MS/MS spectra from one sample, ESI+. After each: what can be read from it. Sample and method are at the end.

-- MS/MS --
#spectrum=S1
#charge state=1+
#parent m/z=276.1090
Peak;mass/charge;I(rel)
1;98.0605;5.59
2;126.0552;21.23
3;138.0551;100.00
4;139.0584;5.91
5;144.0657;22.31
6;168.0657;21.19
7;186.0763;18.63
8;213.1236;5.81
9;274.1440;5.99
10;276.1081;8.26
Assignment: Tentatively N-Acetylmuramic Acid, CC(=O)NC1C(O)OC(CO)C(O)C1OC(C)C(=O)O (C11H19NO8, [M+H-H2O]+). Class: Organooxygen compounds. Estimated probability 0.60. tR 129 s.
Chance of each structure: N-Acetylmuramic Acid, CC(=O)NC1C(O)OC(CO)C(O)C1OC(C)C(=O)O as [M+H-H2O]+ (0.60); CC(O)=NC1C2OCC(O2)C(O)C1OC(C)C(=O)O as [M+H]+ (0.13); something else (0.27)
Annotated peaks: 98.0605 C5H8NO+ (C6H10O6 lost); 126.0552 C6H8NO2+ (C5H10O5 lost); 138.0551 C7H8NO2+ (C4H10O5 lost); 144.0657 C6H10NO3+ (C5H8O4 lost); 168.0657 C8H10NO3+ (C3H8O4 lost); 186.0763 C8H12NO4+ (C3H6O3 lost); 276.1081 C11H18NO7+ precursor

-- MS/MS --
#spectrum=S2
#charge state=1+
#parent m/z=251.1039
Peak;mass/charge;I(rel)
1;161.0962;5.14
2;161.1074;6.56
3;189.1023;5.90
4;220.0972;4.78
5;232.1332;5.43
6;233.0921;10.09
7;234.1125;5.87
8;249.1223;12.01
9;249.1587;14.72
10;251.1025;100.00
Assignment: Tentative composition C12H15N2O4+. This spectrum alone may not be enough to confirm it. Estimated probability 0.67. tR 127 s.
Annotated peaks: 161.0962 C11H13O+ (CH2N2O3 lost); 161.1074 C10H13N2+ (C2H2O4 lost); 189.1023 C11H13N2O+ (CH2O3 lost); 233.0921 C12H13N2O3+ (H2O lost); 251.1025 C12H15N2O4+ precursor

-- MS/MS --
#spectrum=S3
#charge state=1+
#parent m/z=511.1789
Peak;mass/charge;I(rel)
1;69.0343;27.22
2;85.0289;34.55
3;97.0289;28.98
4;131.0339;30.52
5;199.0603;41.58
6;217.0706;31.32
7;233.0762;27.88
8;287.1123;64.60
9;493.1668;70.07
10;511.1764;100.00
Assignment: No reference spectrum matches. Ranked ion formulas (unconfirmed): C19H31N2O14+ 0.67. Under C19H31N2O14+: fragment formulas: 493.1668 C19H29N2O13+, 287.1123 C13H19O7+, 233.0762 C8H13N2O6+, 217.0706 C9H13O6+, 199.0603 C9H11O5+, 131.0339 C5H7O4+, 97.0289 C5H5O2+, 85.0289 C4H5O2+, 69.0343 C4H5O+. Neutral losses: H2O to 493.1668. tR 131 s.

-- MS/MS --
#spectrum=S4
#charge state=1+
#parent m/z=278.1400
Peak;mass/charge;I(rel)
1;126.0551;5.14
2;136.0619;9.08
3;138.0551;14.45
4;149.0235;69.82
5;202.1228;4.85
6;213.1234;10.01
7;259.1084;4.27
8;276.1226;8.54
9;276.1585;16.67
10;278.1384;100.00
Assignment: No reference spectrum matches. Ranked ion formulas (unconfirmed): C15H20NO4+ 0.79. Under C15H20NO4+: assigned ions: 202.1228 C13H16NO+, 149.0235 C8H5O3+, 138.0551 C7H8NO2+, 126.0551 C6H8NO2+. tR 124 s.

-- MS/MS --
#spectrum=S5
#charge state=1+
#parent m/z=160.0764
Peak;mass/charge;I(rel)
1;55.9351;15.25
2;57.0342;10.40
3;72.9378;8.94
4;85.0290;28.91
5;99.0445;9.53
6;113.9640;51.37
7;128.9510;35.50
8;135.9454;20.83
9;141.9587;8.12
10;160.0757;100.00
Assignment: Tentative composition C10H10NO+. This spectrum alone may not be enough to confirm it. Some main peaks are unassigned, so the spectrum may be mixed. tR 120 s.

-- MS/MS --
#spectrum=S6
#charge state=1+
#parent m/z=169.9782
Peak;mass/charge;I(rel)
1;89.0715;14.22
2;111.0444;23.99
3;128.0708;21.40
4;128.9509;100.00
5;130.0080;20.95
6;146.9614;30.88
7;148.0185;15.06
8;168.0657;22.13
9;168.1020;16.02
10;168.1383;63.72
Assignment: Reads as iron adduct ion (FeC4H6N2O2+). This scan alone may not settle the call. Estimated probability 0.95. tR 118 s.

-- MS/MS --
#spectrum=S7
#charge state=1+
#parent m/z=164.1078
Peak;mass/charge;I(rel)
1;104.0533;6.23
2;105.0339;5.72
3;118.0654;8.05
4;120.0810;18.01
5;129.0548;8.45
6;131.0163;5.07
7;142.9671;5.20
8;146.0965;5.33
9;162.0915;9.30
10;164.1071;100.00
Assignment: Ion C10H14NO+, likely [M+H]+ of C10H13NO; structure open. tR 129 s.

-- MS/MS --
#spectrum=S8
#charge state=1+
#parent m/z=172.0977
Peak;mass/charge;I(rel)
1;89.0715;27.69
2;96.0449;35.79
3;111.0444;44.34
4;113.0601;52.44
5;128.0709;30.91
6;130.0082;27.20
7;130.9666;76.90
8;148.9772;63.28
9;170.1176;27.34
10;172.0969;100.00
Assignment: Tentative composition C8H14NO3+. Estimated probability 0.82. tR 123 s.
Annotated peaks: 96.0449 C5H6NO+ (C3H8O2 lost); 111.0444 C6H7O2+ (C2H7NO lost); 113.0601 C6H9O2+ (C2H5NO lost); 128.0709 C6H10NO2+ (C2H4O lost); 172.0969 C8H14NO3+ precursor

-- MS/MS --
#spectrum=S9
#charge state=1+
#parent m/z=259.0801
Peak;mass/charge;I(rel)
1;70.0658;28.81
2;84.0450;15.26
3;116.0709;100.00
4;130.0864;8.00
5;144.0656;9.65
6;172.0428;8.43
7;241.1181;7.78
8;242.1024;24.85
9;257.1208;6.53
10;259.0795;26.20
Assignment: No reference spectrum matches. No formula scored well. By mass alone: 116.0709 C5H10NO2+, 84.0450 C4H6NO+, 70.0658 C4H8N+. tR 129 s.

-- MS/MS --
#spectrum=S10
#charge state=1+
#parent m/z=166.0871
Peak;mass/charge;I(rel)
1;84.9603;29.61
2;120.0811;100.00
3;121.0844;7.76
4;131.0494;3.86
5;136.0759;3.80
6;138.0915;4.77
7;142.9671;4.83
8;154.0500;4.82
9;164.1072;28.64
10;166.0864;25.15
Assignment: The ion is C9H12NO2+. Estimated probability 1.00. tR 130 s.
Chance of each structure: Cinnamic acid, O=C(O)C=Cc1ccccc1 as [M+NH4]+ (0.24); Phenylalanine, NC(Cc1ccccc1)C(=O)O as [M+H]+ (0.10); something else (0.66)
Annotated peaks: 120.0811 C8H10N+ (CH2O2 lost); 138.0915 C8H12NO+ (CO lost); 166.0864 C9H12NO2+ precursor

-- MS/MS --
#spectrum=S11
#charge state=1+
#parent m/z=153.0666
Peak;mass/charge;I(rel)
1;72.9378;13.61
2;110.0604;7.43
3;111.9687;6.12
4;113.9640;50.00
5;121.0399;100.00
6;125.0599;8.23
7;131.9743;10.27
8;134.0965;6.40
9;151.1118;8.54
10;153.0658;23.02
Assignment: Ion C7H9N2O2+, likely [M+H]+ of C7H8N2O2; structure open. Estimated probability 0.83. tR 130 s.
Annotated peaks: 110.0604 C6H8NO+ (HNCO lost); 121.0399 C6H5N2O+ (CH4O lost); 153.0658 C7H9N2O2+ precursor

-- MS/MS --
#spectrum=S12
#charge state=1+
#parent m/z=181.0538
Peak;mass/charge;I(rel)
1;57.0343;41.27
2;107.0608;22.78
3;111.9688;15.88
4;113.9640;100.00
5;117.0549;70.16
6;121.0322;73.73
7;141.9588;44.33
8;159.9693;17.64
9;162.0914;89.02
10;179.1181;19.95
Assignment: Tentative composition C6H13O4S+. This spectrum alone may not be enough to confirm it. tR 130 s.

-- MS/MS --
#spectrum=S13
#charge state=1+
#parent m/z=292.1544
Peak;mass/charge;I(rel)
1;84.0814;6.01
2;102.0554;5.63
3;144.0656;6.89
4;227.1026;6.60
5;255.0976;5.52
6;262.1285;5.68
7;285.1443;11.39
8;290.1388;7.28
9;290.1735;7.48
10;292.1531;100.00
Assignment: Tentative composition C16H22NO4+. This scan alone may not settle the call. tR 124 s.

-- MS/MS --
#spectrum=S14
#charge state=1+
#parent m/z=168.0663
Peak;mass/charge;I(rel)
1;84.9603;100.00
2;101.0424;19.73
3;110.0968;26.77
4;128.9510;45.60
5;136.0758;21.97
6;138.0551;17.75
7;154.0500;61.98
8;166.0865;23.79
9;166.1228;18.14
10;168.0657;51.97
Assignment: Ion C8H10NO3+, likely [M+H]+ of C8H9NO3; structure open. tR 129 s.

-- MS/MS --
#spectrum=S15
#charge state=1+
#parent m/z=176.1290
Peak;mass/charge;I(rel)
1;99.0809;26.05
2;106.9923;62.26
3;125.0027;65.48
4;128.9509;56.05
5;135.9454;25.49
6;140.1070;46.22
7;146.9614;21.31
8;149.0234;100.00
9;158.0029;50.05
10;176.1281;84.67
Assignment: Ion C8H18NO3+, likely [M+H]+ of C8H17NO3; structure open. Some main peaks are unassigned, so the spectrum may be mixed. tR 128 s.

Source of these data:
Listed for the study as a whole: Synechococcus, environmental samples
Instrument: Q Exactive HF-X
Preparation in this study: Solid-phase extracted (PPL) marine DOM samples; LC-MS/MS on Q Exactive HF-X, positive ionisation, MS2 acquisition.
Study design: Interlaboratory comparison of LC-MS analysis of marine dissolved organic matter and algal extracts. Runs are replicate injections of DOM samples and blanks from one lab in positive mode.
Sample: method: positive mode, MS2, Q Exactive HF-X
Title: DOM Interlab-LCMS 2021 - lab 18
